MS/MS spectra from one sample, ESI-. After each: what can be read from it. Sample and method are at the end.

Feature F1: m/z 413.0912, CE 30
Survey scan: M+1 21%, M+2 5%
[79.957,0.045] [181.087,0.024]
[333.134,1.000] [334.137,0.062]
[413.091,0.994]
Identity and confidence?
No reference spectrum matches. Formula candidates: C18H21O9S- (score 0.64, explains 73%). If right, neutral C18H22O9S, [M-H]-. Losses from the precursor: SO3 to 333.134. RT 396 s.

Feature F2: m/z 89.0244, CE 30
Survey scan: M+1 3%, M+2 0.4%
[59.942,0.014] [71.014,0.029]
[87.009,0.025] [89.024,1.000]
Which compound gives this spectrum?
Ion C3H5O3-, likely [M-H]- of C3H6O3; structure open. RT 400 s.

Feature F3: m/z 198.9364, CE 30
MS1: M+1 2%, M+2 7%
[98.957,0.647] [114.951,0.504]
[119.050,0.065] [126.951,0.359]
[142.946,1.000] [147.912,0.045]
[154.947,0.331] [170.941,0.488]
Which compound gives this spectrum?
Reads as inorganic or metal-containing ion. RT 410 s.

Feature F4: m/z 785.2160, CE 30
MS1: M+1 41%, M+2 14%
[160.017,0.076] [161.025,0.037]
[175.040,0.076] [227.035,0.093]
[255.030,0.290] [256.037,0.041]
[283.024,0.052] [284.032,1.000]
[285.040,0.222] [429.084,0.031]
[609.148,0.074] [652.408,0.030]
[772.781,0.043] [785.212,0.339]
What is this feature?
Ion C34H41O21-, likely [M-H]- of C34H42O21; structure open. RT 417 s.
Peak formulas, by exact mass: m/z 175.040 C10H7O3- | m/z 227.035 C13H7O4- | m/z 284.032 C15H8O6-• | m/z 285.040 C15H9O6- | m/z 609.148 C27H29O16- | m/z 785.212 C34H41O21- (precursor)

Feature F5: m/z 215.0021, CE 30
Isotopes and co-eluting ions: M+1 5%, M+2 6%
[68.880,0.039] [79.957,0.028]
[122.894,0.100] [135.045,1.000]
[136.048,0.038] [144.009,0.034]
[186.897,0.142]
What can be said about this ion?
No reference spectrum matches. Formula candidates: C8H7O5S- (score 0.88, explains 39%). If right, neutral C8H8O5S, [M-H]-. Losses from the precursor: SO3 to 135.045. RT 421 s.

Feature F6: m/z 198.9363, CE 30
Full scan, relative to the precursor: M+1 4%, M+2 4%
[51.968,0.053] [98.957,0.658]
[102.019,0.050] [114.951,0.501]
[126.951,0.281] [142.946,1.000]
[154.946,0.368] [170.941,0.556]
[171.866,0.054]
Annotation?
Reads as inorganic or metal-containing ion. RT 428 s.

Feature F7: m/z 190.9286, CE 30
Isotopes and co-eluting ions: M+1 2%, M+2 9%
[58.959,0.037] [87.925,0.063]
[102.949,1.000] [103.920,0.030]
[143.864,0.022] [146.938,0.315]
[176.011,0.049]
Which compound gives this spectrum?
Reads as inorganic or metal-containing ion. RT 436 s.

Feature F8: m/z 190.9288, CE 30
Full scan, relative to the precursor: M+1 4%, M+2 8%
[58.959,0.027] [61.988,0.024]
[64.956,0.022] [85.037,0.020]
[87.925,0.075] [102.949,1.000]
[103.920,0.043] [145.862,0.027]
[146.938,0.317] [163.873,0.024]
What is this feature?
Reads as inorganic or metal-containing ion. RT 453 s.

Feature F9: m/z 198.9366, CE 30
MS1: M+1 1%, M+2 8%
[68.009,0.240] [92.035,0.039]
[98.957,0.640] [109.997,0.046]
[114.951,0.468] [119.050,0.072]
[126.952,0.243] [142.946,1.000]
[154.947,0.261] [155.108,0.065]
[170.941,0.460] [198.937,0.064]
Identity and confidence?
Reads as inorganic or metal-containing ion. RT 459 s.

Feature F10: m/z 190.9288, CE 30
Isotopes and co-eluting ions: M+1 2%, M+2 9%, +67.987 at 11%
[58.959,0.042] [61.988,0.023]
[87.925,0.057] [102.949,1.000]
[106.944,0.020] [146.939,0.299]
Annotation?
Reads as inorganic or metal-containing ion. RT 484 s.

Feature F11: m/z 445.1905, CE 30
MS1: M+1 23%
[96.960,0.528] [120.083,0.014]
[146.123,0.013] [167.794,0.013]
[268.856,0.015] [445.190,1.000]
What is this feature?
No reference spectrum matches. Formula candidates: C21H33O8S- (score 0.53, explains 61%). If right, neutral C21H34O8S, [M-H]-. RT 488 s.

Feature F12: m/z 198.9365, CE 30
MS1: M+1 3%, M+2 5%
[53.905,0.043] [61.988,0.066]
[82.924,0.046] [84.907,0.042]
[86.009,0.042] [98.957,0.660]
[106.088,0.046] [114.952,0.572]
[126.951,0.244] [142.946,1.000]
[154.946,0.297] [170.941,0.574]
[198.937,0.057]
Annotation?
Reads as inorganic or metal-containing ion. RT 490 s.

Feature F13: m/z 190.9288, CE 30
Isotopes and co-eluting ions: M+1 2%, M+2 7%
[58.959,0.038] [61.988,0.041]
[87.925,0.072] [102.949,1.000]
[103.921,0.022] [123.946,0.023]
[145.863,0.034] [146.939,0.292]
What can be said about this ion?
Reads as inorganic or metal-containing ion. RT 499 s.

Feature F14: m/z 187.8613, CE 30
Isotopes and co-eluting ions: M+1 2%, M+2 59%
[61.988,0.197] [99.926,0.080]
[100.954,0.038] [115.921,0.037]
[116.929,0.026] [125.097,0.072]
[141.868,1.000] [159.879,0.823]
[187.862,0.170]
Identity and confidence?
Reads as inorganic or metal-containing ion. RT 517 s.

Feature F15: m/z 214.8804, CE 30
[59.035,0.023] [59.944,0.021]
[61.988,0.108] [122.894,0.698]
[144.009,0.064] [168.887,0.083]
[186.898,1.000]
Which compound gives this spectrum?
Reads as inorganic or metal-containing ion. RT 517 s.

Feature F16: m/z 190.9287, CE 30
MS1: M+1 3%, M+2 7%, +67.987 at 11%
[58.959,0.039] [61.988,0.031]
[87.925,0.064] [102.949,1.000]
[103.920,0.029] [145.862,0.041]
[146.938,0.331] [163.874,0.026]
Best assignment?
Reads as inorganic or metal-containing ion. RT 530 s.

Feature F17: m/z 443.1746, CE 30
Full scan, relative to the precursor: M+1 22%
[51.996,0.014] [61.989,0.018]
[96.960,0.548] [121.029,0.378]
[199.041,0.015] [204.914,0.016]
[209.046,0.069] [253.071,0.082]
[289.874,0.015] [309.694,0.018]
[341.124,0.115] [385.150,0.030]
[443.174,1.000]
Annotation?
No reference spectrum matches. Formula candidates: C21H31O8S- (score 0.41, explains 71%). RT 534 s.

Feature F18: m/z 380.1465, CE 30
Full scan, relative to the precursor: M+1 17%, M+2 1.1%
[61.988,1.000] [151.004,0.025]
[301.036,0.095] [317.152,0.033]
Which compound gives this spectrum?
Best ion formula, uncertain: C17H22N3O7-. This scan alone may not settle the call. RT 542 s.

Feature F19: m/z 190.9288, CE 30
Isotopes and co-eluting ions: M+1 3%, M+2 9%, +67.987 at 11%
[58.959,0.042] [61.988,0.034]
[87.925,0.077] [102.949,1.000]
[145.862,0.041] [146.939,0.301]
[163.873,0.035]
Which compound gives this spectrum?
Reads as inorganic or metal-containing ion. RT 546 s.

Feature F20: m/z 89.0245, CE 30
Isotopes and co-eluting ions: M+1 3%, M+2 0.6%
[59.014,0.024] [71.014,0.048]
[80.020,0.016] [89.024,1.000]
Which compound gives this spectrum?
Ion C3H5O3-, likely [M-H]- of C3H6O3; structure open. RT 554 s.
Peak formulas, by exact mass: m/z 59.014 C2H3O2- loss of CH2O | m/z 71.014 C3H3O2- loss of H2O | m/z 89.024 C3H5O3- (precursor)
Structure candidates for C3H6O3 [M-H]-, most likely first: 2-(hydroxymethyl)oxiran-2-ol, OCC1(O)CO1 30% | Dihydroxyacetone, O=C(CO)CO 14% | Glyceraldehyde, O=CC(O)CO 7% | not listed 49%

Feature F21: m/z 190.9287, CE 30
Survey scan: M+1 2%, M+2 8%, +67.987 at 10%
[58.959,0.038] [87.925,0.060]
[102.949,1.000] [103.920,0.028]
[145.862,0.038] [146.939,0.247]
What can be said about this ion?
Reads as inorganic or metal-containing ion. RT 577 s.

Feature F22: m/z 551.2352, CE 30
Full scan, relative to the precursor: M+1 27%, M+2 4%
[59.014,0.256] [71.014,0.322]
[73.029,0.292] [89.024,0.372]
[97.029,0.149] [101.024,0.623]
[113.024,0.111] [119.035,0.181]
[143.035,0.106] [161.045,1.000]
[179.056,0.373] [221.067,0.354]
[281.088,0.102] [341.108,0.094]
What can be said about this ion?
Ion C24H39O14-, likely [M+HCOO]- of C23H38O12; structure open. RT 578 s.
Peak formulas, by exact mass: m/z 59.014 C2H3O2- | m/z 71.014 C3H3O2- | m/z 73.029 C3H5O2- | m/z 89.024 C3H5O3- | m/z 97.029 C5H5O2- | m/z 101.024 C4H5O3- | m/z 113.024 C5H5O3- | m/z 119.035 C4H7O4- | m/z 143.035 C6H7O4- | m/z 161.045 C6H9O5- | m/z 179.056 C6H11O6- | m/z 221.067 C8H13O7- | m/z 281.088 C10H17O9- | m/z 341.108 C12H21O11-

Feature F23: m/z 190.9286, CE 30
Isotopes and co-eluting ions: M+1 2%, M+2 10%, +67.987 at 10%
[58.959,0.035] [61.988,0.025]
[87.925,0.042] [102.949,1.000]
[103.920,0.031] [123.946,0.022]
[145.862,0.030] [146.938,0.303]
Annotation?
Reads as inorganic or metal-containing ion. RT 592 s.

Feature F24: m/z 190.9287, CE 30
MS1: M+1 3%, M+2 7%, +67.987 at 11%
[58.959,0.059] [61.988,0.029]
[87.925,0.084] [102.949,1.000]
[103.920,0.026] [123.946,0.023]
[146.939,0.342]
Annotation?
Reads as inorganic or metal-containing ion. RT 608 s.

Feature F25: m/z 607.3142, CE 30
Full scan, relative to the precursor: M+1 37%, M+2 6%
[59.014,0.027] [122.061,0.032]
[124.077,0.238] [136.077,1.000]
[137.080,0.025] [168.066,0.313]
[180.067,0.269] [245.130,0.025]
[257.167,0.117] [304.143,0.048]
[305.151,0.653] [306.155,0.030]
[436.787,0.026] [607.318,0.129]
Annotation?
Ion C33H43N4O7-, likely [M-H]- of C33H44N4O7; structure open. RT 627 s.
Peak formulas, by exact mass: m/z 124.077 C7H10NO- | m/z 136.077 C8H10NO- | m/z 168.066 C8H10NO3- | m/z 180.067 C9H10NO3- | m/z 305.151 C16H21N2O4- | m/z 607.318 C33H43N4O7- (precursor)

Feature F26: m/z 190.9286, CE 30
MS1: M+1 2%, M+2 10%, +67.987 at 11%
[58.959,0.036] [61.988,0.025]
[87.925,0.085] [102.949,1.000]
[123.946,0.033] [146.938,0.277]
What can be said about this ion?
Reads as inorganic or metal-containing ion. RT 639 s.

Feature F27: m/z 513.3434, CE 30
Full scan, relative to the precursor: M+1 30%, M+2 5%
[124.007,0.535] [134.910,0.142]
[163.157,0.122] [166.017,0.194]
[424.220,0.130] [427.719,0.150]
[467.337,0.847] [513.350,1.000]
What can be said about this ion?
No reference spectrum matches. Formula: undetermined. Losses from the precursor: CH2O2 to 467.337. RT 643 s.

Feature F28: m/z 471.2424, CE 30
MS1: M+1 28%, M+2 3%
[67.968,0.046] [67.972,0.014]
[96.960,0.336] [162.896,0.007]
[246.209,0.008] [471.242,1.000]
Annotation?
[M-H]- of C24H40O7S; a weak lead is CC(CCC(=O)O)C1CCC2C3CCC4CC(OS(=O)(=O)O)CCC4(C)C3CC(O)C12C or something close to it. RT 651 s.
Peak formulas, by exact mass: m/z 96.960 HO4S- | m/z 471.242 C24H39O7S- (precursor)
Structure candidates for C24H40O7S [M-H]-, most likely first: Ursodeoxycholic acid 3-sulfate, CC(CCC(=O)O)C1CCC2C3C(O)CC4CC(OS(=O)(=O)O)CCC4(C)C3CCC12C 25% | CC(CCC(=O)O)C1CCC2C3CCC4CC(O)(OS(=O)(=O)O)CCC4(C)C3CCC12C 11% | Chenodeoxycholic acid sulfate, CC(CCC(=O)O)C1CCC2C3C(OS(=O)(=O)O)CC4CC(O)CCC4(C)C3CCC12C 7% | CC(CCC(=O)O)C1CCC2C3CCC4CC(OS(=O)(=O)O)CCC4(C)C3CC(O)C12C 6% | deoxycholic acid sulfate, CC(CCC(=O)OS(=O)(=O)O)C1CCC2C3C(O)CC4CCCCC4(C)C3CC(O)C12C 6% | not listed 45%

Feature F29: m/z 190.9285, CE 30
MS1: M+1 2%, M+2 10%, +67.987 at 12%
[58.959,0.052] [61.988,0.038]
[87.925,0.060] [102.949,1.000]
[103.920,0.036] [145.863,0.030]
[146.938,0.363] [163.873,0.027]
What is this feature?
Reads as inorganic or metal-containing ion. RT 654 s.

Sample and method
Mass spectrometer: Thermo Scientific Q Exactive Plus
